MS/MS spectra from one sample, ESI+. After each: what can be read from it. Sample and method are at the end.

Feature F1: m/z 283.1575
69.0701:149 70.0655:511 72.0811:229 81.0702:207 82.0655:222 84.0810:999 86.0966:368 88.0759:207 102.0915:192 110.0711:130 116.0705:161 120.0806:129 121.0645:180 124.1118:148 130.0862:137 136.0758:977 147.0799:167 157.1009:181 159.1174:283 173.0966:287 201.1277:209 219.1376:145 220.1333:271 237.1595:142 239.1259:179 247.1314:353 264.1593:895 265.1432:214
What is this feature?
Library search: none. Formula: undetermined. Fragments with one fitting formula: 159.1174 C12H15+, 124.1118 C8H14N+, 120.0806 C8H10N+, 88.0759 C4H10NO+, 86.0966 C5H12N+, 84.0810 C5H10N+, 82.0655 C5H8N+, 81.0702 C6H9+, 72.0811 C4H10N+, 70.0655 C4H8N+, 69.0701 C5H9+. Eluted at 2.1 min.

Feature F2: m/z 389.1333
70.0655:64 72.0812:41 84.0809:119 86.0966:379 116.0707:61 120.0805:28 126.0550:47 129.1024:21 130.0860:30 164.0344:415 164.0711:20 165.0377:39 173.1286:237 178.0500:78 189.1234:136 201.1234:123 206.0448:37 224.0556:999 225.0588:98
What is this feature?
Ion C19H21N2O7+, likely [M+H]+ of C19H20N2O7; structure open. Class: Carboxylic acids and derivatives. A better scan would help confirm this. Eluted at 2.1 min.
Assigned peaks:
- m/z 70.0655 C4H8N+
- m/z 72.0812 C4H10N+
- m/z 84.0809 C5H10N+
- m/z 86.0966 C5H12N+
- m/z 116.0707 C5H10NO2+
- m/z 126.0550 C6H8NO2+
- m/z 164.0344 C8H6NO3+
- m/z 178.0500 C9H8NO3+
- m/z 224.0556 C10H10NO5+

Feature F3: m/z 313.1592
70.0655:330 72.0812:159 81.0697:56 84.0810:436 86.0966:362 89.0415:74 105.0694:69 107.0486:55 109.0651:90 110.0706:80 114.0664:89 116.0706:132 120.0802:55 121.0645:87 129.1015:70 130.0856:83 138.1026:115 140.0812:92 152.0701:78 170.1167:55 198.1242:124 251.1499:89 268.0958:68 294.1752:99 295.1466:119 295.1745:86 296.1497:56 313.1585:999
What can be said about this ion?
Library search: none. Candidate ion formulas, none certain: C15H25N2O3S+ (78% of fragment height); C11H25N2O8+ (65% of fragment height). Fragments with one fitting formula: 140.0812 C6H10N3O+, 120.0802 C8H10N+, 116.0706 C5H10NO2+, 105.0694 C8H9+, 86.0966 C5H12N+, 84.0810 C5H10N+, 81.0697 C6H9+, 72.0812 C4H10N+, 70.0655 C4H8N+. Eluted at 2.1 min.

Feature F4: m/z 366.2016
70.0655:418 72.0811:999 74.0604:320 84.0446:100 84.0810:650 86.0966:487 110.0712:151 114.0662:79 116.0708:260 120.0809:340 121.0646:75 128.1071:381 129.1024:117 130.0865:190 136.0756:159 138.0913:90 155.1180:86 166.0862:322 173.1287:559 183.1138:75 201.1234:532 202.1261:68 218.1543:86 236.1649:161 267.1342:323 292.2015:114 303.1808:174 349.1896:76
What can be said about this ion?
[M+H]+ of C18H27N3O5; a weak lead is Thr-Val-Phe, CC(C)C(NC(=O)C(N)C(C)O)C(=O)NC(Cc1ccccc1)C(=O)O or something close to it. Class: Polypeptides. Eluted at 2.1 min.
Candidates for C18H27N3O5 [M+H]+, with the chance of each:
- Val-Thr-Phe, CC(C)C(N)C(=O)NC(C(=O)NC(Cc1ccccc1)C(=O)O)C(C)O: 26%
- Thr-Val-Phe, CC(C)C(NC(=O)C(N)C(C)O)C(=O)NC(Cc1ccccc1)C(=O)O: 8%
- not listed: 66%
Assigned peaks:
- m/z 70.0655 C4H8N+
- m/z 72.0811 C4H10N+
- m/z 74.0604 C3H8NO+
- m/z 84.0446 C4H6NO+
- m/z 84.0810 C5H10N+
- m/z 86.0966 C5H12N+
- m/z 110.0712 C5H8N3+
- m/z 114.0662 C4H8N3O+
- m/z 116.0708 C5H10NO2+
- m/z 120.0809 C8H10N+
- m/z 121.0646 C8H9O+
- m/z 128.1071 C7H14NO+
- m/z 129.1024 C6H13N2O+
- m/z 130.0865 C6H12NO2+
- m/z 136.0756 C8H10NO+
- m/z 138.0913 C8H12NO+
- m/z 155.1180 C8H15N2O+
- m/z 166.0862 C9H12NO2+
- m/z 173.1287 C8H17N2O2+
- m/z 183.1138 C9H15N2O2+
- m/z 201.1234 C9H17N2O3+
- m/z 218.1543 C14H20NO+
- m/z 236.1649 C14H22NO2+
- m/z 267.1342 C13H19N2O4+ loss of C5H9NO
- m/z 292.2015 C16H26N3O2+ loss of C2H2O3

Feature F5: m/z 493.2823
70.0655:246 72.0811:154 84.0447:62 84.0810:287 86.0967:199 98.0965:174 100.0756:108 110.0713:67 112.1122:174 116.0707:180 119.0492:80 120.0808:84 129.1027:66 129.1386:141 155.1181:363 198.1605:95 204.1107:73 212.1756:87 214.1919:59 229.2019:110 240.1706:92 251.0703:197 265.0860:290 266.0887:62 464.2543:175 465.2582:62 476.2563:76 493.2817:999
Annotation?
[M+H]+ of C28H36N4O4; a weak lead is O=C1C2c3cc(ccc3OC2c2ccc(O)cc2)C2CC(O)=NCCCN1CCCCNCCCN2 or something close to it. Eluted at 2.1 min.
Candidates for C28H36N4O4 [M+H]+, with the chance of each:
- O=C1C2c3cc(ccc3OC2c2ccc(O)cc2)C2CC(O)=NCCCN1CCCCNCCCN2: 37%
- O=C1CC2NCCCNCCCCN(CCCN1)C(=O)C=Cc1ccc(O)c(c1)Oc1ccc2cc1: 6%
- O=C1CC2NCCCCNCCCN(CCCN1)C(=O)C1c3cc2ccc3OC1c1ccc(O)cc1: 4%
- O=C1CC2NCCCNCCCCN(CCCN1)C(=O)C1c3c(cccc32)OC1c1ccc(O)cc1: 4%
- not listed: 49%
Assigned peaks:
- m/z 70.0655 C4H8N+
- m/z 72.0811 C4H10N+
- m/z 84.0447 C4H6NO+
- m/z 84.0810 C5H10N+
- m/z 86.0967 C5H12N+
- m/z 98.0965 C6H12N+
- m/z 100.0756 C5H10NO+
- m/z 110.0713 C5H8N3+
- m/z 112.1122 C7H14N+
- m/z 116.0707 C5H10NO2+
- m/z 119.0492 C8H7O+
- m/z 120.0808 C8H10N+
- m/z 129.1027 C6H13N2O+
- m/z 129.1386 C7H17N2+
- m/z 155.1181 C8H15N2O+
- m/z 198.1605 C10H20N3O+
- m/z 212.1756 C11H22N3O+
- m/z 214.1919 C11H24N3O+
- m/z 229.2019 C11H25N4O+
- m/z 240.1706 C12H22N3O2+
- m/z 251.0703 C16H11O3+
- m/z 265.0860 C17H13O3+
- m/z 464.2543 C27H34N3O4+ loss of CH3N
- m/z 476.2563 C28H34N3O4+ loss of NH3
- m/z 493.2817 C28H37N4O4+ precursor

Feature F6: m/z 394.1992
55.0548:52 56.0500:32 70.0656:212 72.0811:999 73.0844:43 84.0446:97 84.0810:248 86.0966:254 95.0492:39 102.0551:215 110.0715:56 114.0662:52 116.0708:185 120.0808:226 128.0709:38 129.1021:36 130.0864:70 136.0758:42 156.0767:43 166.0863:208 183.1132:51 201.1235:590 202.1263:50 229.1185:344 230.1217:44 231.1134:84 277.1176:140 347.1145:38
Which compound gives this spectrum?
[M+H]+ of C19H27N3O6; a weak lead is Val-Glu-Phe, CC(C)C(N)C(=O)NC(CCC(=O)O)C(=O)NC(Cc1ccccc1)C(=O)O or something close to it. Class: Carboxylic acids and derivatives. Eluted at 2.1 min.
Candidates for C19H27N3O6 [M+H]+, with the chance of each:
- Val-Glu-Phe, CC(C)C(N)C(=O)NC(CCC(=O)O)C(=O)NC(Cc1ccccc1)C(=O)O: 69%
- not listed: 31%
Assigned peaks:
- m/z 55.0548 C4H7+
- m/z 70.0656 C4H8N+
- m/z 72.0811 C4H10N+
- m/z 84.0446 C4H6NO+
- m/z 84.0810 C5H10N+
- m/z 86.0966 C5H12N+
- m/z 102.0551 C4H8NO2+
- m/z 110.0715 C5H8N3+
- m/z 114.0662 C4H8N3O+
- m/z 116.0708 C5H10NO2+
- m/z 120.0808 C8H10N+
- m/z 130.0864 C6H12NO2+
- m/z 136.0758 C8H10NO+
- m/z 156.0767 C6H10N3O2+
- m/z 166.0863 C9H12NO2+
- m/z 183.1132 C9H15N2O2+
- m/z 201.1235 C9H17N2O3+
- m/z 229.1185 C10H17N2O4+
- m/z 231.1134 C13H15N2O2+
- m/z 277.1176 C14H17N2O4+

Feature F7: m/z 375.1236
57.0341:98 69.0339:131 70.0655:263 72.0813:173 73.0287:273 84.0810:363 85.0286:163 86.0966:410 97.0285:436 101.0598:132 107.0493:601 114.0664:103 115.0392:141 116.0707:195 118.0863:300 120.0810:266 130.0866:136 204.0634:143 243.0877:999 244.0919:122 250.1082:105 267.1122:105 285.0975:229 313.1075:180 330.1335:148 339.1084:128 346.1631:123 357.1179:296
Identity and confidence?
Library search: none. Formula: undetermined. Fragments with one fitting formula: 120.0810 C8H10N+, 118.0863 C5H12NO2+, 116.0707 C5H10NO2+, 115.0392 C5H7O3+, 86.0966 C5H12N+, 85.0286 C4H5O2+, 84.0810 C5H10N+, 73.0287 C3H5O2+, 72.0813 C4H10N+, 70.0655 C4H8N+, 69.0339 C4H5O+, 57.0341 C3H5O+. Eluted at 2.1 min.

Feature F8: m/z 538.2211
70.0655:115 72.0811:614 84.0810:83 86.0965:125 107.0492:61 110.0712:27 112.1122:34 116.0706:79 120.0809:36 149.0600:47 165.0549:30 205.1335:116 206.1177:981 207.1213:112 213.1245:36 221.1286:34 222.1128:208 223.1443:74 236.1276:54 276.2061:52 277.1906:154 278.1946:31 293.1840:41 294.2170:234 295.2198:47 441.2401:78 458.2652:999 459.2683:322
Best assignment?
Ion C25H36N3O8S+, likely [M+H]+ of C25H35N3O8S; structure open. A better scan would help confirm this. Eluted at 2.1 min.
Assigned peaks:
- m/z 70.0655 C4H8N+
- m/z 72.0811 C4H10N+
- m/z 84.0810 C5H10N+
- m/z 86.0965 C5H12N+
- m/z 107.0492 C7H7O+
- m/z 116.0706 C5H10NO2+
- m/z 149.0600 C9H9O2+
- m/z 205.1335 C12H17N2O+
- m/z 206.1177 C12H16NO2+
- m/z 222.1128 C12H16NO3+
- m/z 223.1443 C12H19N2O2+
- m/z 236.1276 C13H18NO3+
- m/z 276.2061 C16H26N3O+
- m/z 277.1906 C16H25N2O2+
- m/z 294.2170 C16H28N3O2+
- m/z 441.2401 C25H33N2O5+ loss of H3NO3S
- m/z 458.2652 C25H36N3O5+ loss of SO3

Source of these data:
Organism: Mus musculus
Acquired on: Q Exactive
Preparation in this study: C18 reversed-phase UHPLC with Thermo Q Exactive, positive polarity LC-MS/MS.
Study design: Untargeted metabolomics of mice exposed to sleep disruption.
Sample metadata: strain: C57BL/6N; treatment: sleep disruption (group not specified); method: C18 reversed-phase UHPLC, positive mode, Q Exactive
Dataset: ONR MouseStudy
Tags: Sleep disruption
